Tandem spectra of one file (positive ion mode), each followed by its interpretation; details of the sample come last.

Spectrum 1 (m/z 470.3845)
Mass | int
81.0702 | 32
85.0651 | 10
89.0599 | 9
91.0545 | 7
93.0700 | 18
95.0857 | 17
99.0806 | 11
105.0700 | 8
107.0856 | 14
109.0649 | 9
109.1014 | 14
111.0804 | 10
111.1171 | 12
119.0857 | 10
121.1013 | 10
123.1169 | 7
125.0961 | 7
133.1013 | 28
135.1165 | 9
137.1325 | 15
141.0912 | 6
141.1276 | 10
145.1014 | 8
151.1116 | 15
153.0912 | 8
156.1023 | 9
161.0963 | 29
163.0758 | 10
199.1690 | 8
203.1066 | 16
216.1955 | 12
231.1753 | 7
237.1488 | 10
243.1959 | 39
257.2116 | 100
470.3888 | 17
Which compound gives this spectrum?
Best ion formula, uncertain: C27H52NO5+. A better scan would help confirm this. (p = 0.89). Elutes at 11.2 min.
Assigned peaks: 81.0702 C6H9+; 85.0651 C5H9O+; 91.0545 C7H7+; 93.0700 C7H9+; 95.0857 C7H11+; 99.0806 C6H11O+; 105.0700 C8H9+; 107.0856 C8H11+; 109.0649 C7H9O+; 109.1014 C8H13+; 111.0804 C7H11O+; 111.1171 C8H15+; 119.0857 C9H11+; 121.1013 C9H13+; 123.1169 C9H15+; 125.0961 C8H13O+; 133.1013 C10H13+; 135.1165 C10H15+; 137.1325 C10H17+; 141.0912 C8H13O2+; 141.1276 C9H17O+; 145.1014 C11H13+; 151.1116 C10H15O+; 153.0912 C9H13O2+; 156.1023 C8H14NO2+; 161.0963 C11H13O+; 163.0758 C10H11O2+; 199.1690 C12H23O2+; 203.1066 C13H15O2+; 216.1955 C12H26NO2+; 231.1753 C16H23O+; 237.1488 C14H21O3+; 243.1959 C14H27O3+; 257.2116 C15H29O3+; 470.3888 precursor

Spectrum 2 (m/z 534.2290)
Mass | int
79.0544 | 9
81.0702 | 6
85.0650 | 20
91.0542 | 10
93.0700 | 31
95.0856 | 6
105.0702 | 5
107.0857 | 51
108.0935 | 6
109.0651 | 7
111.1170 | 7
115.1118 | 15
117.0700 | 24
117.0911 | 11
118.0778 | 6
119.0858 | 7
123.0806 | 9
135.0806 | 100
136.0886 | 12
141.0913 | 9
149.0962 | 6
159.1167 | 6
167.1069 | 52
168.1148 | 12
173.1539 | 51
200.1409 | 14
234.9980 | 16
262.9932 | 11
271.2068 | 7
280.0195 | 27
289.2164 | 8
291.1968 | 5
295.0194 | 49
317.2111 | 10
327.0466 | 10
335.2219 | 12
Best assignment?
Fragments with one fitting formula: 173.1539 C10H21O2+, 167.1069 C10H15O2+, 159.1167 C12H15+, 149.0962 C10H13O+, 141.0913 C8H13O2+, 135.0806 C9H11O+, 123.0806 C8H11O+, 119.0858 C9H11+, 117.0911 C6H13O2+, 117.0700 C9H9+, 115.1118 C7H15O+, 111.1170 C8H15+, 109.0651 C7H9O+, 107.0857 C8H11+, 105.0702 C8H9+, 95.0856 C7H11+, 93.0700 C7H9+, 91.0542 C7H7+, 85.0650 C5H9O+, 81.0702 C6H9+, 79.0544 C6H7+. No confident formula. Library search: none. Elutes at 11.3 min.

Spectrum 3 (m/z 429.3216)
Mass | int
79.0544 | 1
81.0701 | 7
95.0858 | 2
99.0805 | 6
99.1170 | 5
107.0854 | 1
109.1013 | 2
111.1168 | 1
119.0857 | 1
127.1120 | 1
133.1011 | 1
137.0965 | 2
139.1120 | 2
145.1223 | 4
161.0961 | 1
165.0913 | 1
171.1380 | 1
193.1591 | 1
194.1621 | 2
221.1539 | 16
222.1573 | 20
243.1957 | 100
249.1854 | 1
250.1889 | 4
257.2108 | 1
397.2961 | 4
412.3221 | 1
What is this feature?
Likely formula C24H44O6 ([M+H]+, ion C24H45O6+). (p = 0.84). Elutes at 11.4 min.
Assigned peaks: 81.0701 C6H9+; 99.0805 C6H11O+; 99.1170 C7H15+; 145.1223 C8H17O2+; 221.1539 C14H21O2+; 243.1957 C14H27O3+

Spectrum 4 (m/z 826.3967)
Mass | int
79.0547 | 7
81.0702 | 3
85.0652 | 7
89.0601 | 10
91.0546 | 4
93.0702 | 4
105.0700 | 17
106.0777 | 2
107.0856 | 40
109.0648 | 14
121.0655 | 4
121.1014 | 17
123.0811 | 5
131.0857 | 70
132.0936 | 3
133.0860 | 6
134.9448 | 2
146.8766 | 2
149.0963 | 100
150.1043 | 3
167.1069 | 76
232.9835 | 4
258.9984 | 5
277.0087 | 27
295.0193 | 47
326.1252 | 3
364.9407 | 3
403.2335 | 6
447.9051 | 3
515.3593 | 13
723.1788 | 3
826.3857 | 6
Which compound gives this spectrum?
Fragments with one fitting formula: 167.1069 C10H15O2+, 149.0963 C10H13O+, 133.0860 C6H13O3+, 131.0857 C10H11+, 121.1014 C9H13+, 109.0648 C7H9O+, 107.0856 C8H11+, 105.0700 C8H9+, 89.0601 C4H9O2+, 85.0652 C5H9O+, 79.0547 C6H7+. No confident formula. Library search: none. Elutes at 11.4 min.

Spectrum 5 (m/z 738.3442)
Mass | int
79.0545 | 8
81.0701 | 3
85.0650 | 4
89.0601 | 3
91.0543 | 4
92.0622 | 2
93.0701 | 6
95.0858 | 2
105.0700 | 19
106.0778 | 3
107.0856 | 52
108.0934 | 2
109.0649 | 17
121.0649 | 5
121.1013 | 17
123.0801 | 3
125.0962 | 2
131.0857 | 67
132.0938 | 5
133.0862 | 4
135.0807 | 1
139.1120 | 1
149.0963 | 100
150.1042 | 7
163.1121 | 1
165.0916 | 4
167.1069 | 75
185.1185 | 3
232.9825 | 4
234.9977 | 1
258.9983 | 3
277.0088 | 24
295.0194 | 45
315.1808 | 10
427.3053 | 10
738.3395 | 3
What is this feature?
Fragments with one fitting formula: 167.1069 C10H15O2+, 149.0963 C10H13O+, 131.0857 C10H11+, 121.1013 C9H13+, 109.0649 C7H9O+, 107.0856 C8H11+, 105.0700 C8H9+, 93.0701 C7H9+, 79.0545 C6H7+. Ranked ion formulas (unconfirmed): C31H58NNaO15P+, score 0.09. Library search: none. Elutes at 11.5 min.

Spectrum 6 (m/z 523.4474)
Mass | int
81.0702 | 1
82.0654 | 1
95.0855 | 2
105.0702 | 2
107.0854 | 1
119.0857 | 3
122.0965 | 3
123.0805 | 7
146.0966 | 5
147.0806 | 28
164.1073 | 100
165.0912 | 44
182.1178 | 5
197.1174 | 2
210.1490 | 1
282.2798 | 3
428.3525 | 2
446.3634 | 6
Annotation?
Best ion formula, uncertain: C31H59N2O4+. A better scan would help confirm this. (p = 0.71). Elutes at 11.5 min.
Assigned peaks: 123.0805 C8H11O+; 146.0966 C10H12N+; 147.0806 C10H11O+; 164.1073 C10H14NO+; 165.0912 C10H13O2+; 182.1178 C10H16NO2+; 446.3634 C28H48NO3+ (loss of C3H11NO)

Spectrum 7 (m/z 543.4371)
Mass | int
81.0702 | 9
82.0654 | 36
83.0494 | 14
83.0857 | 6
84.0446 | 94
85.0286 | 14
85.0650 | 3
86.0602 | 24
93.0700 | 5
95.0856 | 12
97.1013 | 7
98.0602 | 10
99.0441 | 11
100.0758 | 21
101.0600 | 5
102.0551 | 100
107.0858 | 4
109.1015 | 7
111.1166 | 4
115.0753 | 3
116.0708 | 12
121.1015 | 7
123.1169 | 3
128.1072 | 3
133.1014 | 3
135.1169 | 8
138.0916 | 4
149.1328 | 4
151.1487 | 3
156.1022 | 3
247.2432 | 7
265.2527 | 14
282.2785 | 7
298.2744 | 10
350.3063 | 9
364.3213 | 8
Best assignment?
Best ion formula, uncertain: C30H59N2O6+. (p = 0.51). Elutes at 11.5 min.
Assigned peaks: 81.0702 C6H9+; 82.0654 C5H8N+; 83.0494 C5H7O+; 83.0857 C6H11+; 84.0446 C4H6NO+; 85.0286 C4H5O2+; 86.0602 C4H8NO+; 93.0700 C7H9+; 95.0856 C7H11+; 97.1013 C7H13+; 98.0602 C5H8NO+; 99.0441 C5H7O2+; 100.0758 C5H10NO+; 101.0600 C5H9O2+; 102.0551 C4H8NO2+; 109.1015 C8H13+; 111.1166 C8H15+; 116.0708 C5H10NO2+; 121.1015 C9H13+; 135.1169 C10H15+; 247.2432 C18H31+; 265.2527 C18H33O+; 282.2785 C18H36NO+; 298.2744 C18H36NO2+; 350.3063 C22H40NO2+; 364.3213 C23H42NO2+

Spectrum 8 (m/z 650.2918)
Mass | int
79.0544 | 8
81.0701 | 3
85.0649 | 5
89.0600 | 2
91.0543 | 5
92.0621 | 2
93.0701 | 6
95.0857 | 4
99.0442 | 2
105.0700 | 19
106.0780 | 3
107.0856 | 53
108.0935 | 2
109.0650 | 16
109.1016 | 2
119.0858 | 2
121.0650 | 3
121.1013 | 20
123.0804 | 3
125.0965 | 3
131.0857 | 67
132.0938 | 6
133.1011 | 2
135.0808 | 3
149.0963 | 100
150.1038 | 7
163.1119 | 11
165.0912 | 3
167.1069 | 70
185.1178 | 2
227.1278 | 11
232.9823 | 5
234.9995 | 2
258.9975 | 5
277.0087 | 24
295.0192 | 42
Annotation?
Fragments with one fitting formula: 167.1069 C10H15O2+, 163.1119 C11H15O+, 149.0963 C10H13O+, 131.0857 C10H11+, 121.1013 C9H13+, 109.0650 C7H9O+, 107.0856 C8H11+, 105.0700 C8H9+, 93.0701 C7H9+, 91.0543 C7H7+, 85.0649 C5H9O+, 79.0544 C6H7+. No confident formula. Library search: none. Elutes at 11.5 min.

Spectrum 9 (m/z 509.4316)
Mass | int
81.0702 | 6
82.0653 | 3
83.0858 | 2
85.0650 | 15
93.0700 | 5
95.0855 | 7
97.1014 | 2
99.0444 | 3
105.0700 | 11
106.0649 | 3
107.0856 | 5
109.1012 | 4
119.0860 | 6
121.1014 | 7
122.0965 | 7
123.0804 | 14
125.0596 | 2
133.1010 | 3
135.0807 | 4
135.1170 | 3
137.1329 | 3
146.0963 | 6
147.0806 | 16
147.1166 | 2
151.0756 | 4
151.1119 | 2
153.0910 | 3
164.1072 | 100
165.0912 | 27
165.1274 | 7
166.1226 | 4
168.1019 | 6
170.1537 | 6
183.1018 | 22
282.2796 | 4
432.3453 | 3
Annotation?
Best ion formula, uncertain: C30H57N2O4+. This ion alone may not settle the call. (p = 0.74). Elutes at 11.6 min.
Assigned peaks: 81.0702 C6H9+; 85.0650 C5H9O+; 93.0700 C7H9+; 95.0855 C7H11+; 105.0700 C8H9+; 107.0856 C8H11+; 119.0860 C9H11+; 121.1014 C9H13+; 122.0965 C8H12N+; 123.0804 C8H11O+; 135.0807 C9H11O+; 146.0963 C10H12N+; 147.0806 C10H11O+; 151.0756 C9H11O2+; 164.1072 C10H14NO+; 165.0912 C10H13O2+; 165.1274 C11H17O+; 168.1019 C9H14NO2+; 170.1537 C10H20NO+; 183.1018 C10H15O3+

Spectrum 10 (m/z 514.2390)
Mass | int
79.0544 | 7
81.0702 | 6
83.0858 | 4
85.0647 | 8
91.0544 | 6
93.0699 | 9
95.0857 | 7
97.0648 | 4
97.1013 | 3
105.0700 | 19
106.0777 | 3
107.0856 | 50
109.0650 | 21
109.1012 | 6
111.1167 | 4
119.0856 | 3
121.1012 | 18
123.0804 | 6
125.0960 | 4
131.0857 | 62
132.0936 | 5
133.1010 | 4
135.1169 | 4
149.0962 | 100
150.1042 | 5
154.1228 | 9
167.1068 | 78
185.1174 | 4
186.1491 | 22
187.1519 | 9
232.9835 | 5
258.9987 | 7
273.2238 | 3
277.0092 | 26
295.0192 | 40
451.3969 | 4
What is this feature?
Fragments with one fitting formula: 167.1068 C10H15O2+, 154.1228 C9H16NO+, 149.0962 C10H13O+, 131.0857 C10H11+, 123.0804 C8H11O+, 121.1012 C9H13+, 109.1012 C8H13+, 109.0650 C7H9O+, 107.0856 C8H11+, 105.0700 C8H9+, 95.0857 C7H11+, 93.0699 C7H9+, 91.0544 C7H7+, 85.0647 C5H9O+, 81.0702 C6H9+, 79.0544 C6H7+. Ranked ion formulas (unconfirmed): C25H41NO6PS+, score 0.19. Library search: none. Elutes at 11.7 min.

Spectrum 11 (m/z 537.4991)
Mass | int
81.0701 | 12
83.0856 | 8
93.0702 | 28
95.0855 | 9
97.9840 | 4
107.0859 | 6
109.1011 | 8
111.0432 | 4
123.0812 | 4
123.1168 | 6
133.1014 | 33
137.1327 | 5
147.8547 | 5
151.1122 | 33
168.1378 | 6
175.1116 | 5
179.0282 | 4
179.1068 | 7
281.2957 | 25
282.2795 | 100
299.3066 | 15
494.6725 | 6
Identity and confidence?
Best ion formula, uncertain: C33H65N2O3+. (p = 0.64). Elutes at 11.9 min.
Assigned peaks: 81.0701 C6H9+; 83.0856 C6H11+; 93.0702 C7H9+; 95.0855 C7H11+; 107.0859 C8H11+; 109.1011 C8H13+; 111.0432 C6H7O2+; 123.0812 C8H11O+; 123.1168 C9H15+; 133.1014 C10H13+; 137.1327 C10H17+; 151.1122 C10H15O+; 168.1378 C10H18NO+; 175.1116 C12H15O+; 179.1068 C11H15O2+; 281.2957 C18H37N2+; 282.2795 C18H36NO+; 299.3066 C18H39N2O+

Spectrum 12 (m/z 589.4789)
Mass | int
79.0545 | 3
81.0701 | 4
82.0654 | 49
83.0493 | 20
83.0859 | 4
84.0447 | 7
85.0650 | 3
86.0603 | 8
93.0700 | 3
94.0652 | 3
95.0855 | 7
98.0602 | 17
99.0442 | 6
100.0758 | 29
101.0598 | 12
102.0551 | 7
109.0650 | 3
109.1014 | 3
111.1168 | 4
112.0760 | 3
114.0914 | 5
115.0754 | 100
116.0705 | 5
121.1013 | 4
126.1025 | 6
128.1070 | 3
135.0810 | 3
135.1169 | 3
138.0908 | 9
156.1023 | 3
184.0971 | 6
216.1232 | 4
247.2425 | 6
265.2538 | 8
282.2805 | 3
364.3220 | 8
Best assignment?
Fragments with one fitting formula: 126.1025 C6H12N3+, 116.0705 C5H10NO2+, 115.0754 C6H11O2+, 114.0914 C6H12NO+, 102.0551 C4H8NO2+, 101.0598 C5H9O2+, 100.0758 C5H10NO+, 99.0442 C5H7O2+, 98.0602 C5H8NO+, 95.0855 C7H11+, 86.0603 C4H8NO+, 84.0447 C4H6NO+, 83.0493 C5H7O+, 82.0654 C5H8N+. Ranked ion formulas (unconfirmed): C32H65N2O7+, score 0.34. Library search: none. Elutes at 11.9 min.

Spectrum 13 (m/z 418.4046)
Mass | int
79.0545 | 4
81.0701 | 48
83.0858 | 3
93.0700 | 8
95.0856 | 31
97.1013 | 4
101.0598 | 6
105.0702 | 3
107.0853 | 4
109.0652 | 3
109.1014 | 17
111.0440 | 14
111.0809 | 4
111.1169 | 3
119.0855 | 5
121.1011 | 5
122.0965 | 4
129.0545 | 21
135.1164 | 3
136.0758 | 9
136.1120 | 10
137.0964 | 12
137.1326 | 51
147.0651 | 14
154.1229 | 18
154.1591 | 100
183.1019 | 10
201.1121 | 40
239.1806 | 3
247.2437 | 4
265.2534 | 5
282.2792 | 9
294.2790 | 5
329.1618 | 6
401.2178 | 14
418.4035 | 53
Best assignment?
Likely formula C28H51NO ([M+H]+, ion C28H52NO+). (p = 0.84). Elutes at 12.0 min.
Possible structures for C28H51NO [M+H]+ (probability): N-[(2E)-3,7-dimethylocta-2,6-dienyl]octadec-9-enamide, CCCCCCCCC=CCCCCCCCC(=O)NCC=C(C)CCC=C(C)C 0.16; something else 0.84
Assigned peaks: 79.0545 C6H7+; 81.0701 C6H9+; 93.0700 C7H9+; 95.0856 C7H11+; 107.0853 C8H11+; 109.1014 C8H13+; 119.0855 C9H11+; 121.1011 C9H13+; 136.0758 C8H10NO+; 136.1120 C9H14N+; 137.0964 C9H13O+; 137.1326 C10H17+; 154.1229 C9H16NO+; 154.1591 C10H20N+; 265.2534 C18H33O+; 282.2792 C18H36NO+; 294.2790 C19H36NO+; 418.4035 precursor

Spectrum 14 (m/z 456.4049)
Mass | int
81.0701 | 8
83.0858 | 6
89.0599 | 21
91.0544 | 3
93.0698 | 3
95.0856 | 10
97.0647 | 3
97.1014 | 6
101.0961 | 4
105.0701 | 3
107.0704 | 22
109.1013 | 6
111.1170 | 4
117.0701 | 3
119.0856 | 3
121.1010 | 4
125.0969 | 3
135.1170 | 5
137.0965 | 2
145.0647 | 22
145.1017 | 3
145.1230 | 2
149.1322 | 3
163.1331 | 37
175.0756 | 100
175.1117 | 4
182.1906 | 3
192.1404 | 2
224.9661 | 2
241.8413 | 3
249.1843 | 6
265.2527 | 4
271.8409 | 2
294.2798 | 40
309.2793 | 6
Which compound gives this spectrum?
Best ion formula, uncertain: C27H54NO4+. A better scan would help confirm this. (p = 0.80). Elutes at 12.0 min.
Assigned peaks: 81.0701 C6H9+; 83.0858 C6H11+; 95.0856 C7H11+; 97.1014 C7H13+; 107.0704 C4H11O3+; 109.1013 C8H13+; 111.1170 C8H15+; 121.1010 C9H13+; 135.1170 C10H15+; 145.0647 C10H9O+; 163.1331 C8H19O3+; 175.1117 C12H15O+; 249.1843 C16H25O2+; 294.2798 C19H36NO+; 309.2793 C20H37O2+

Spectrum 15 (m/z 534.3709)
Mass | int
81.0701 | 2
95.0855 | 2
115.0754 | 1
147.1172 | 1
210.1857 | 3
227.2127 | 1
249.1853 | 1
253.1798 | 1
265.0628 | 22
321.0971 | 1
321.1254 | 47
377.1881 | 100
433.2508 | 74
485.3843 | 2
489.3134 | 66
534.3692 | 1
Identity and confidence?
Precursor loses C2H7N to 489.3134. Ranked ion formulas (unconfirmed): C31H53NO4P+, score 0.45. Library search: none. Elutes at 12.0 min.

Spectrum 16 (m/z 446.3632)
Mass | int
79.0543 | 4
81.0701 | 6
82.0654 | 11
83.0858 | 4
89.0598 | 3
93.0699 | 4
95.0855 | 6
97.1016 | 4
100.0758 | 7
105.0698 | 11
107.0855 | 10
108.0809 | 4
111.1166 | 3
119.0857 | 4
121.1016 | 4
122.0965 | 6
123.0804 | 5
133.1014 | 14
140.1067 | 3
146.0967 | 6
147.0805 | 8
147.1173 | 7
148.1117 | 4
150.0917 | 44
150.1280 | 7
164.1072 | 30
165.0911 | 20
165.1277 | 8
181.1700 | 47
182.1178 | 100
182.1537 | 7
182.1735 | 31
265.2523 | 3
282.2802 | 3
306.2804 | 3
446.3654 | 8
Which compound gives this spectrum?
Best ion formula, uncertain: C28H48NO3+. (p = 0.51). Elutes at 12.0 min.
Assigned peaks: 81.0701 C6H9+; 82.0654 C5H8N+; 83.0858 C6H11+; 93.0699 C7H9+; 95.0855 C7H11+; 97.1016 C7H13+; 100.0758 C5H10NO+; 105.0698 C8H9+; 107.0855 C8H11+; 122.0965 C8H12N+; 123.0804 C8H11O+; 133.1014 C10H13+; 146.0967 C10H12N+; 147.0805 C10H11O+; 147.1173 C11H15+; 148.1117 C10H14N+; 150.0917 C9H12NO+; 150.1280 C10H16N+; 164.1072 C10H14NO+; 165.0911 C10H13O2+; 165.1277 C11H17O+; 182.1178 C10H16NO2+; 182.1537 C11H20NO+; 446.3654 precursor

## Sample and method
Source given for the study: environmental samples
MS platform: Q Exactive
Study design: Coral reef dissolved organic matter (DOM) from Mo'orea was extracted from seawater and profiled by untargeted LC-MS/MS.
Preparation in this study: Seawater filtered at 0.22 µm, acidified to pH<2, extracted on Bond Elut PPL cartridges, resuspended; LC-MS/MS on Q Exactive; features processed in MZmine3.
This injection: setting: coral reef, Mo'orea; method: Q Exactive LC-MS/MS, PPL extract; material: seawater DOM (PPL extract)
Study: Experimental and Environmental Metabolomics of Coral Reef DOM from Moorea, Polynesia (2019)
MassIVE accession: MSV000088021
